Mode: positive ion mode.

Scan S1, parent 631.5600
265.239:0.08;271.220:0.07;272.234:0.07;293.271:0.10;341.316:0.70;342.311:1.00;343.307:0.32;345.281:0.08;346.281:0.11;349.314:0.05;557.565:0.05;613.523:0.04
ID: Tentative formulas, best first: C36H75N2O6+ (65% of fragment height). RT 28.3 min.

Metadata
Source: Homo sapiens
MS platform: LTQ Orbitrap Velos
Preparation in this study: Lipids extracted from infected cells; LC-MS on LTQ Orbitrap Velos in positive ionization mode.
This injection: treatment: icSARS-CoV infection; strain: 2B4; time: 48 h post-infection; material: cells; dose: MOI 5; method: lipidomics, positive ionization, LTQ Orbitrap Velos
Study: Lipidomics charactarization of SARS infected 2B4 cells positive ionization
Tags: proteomics
Accession: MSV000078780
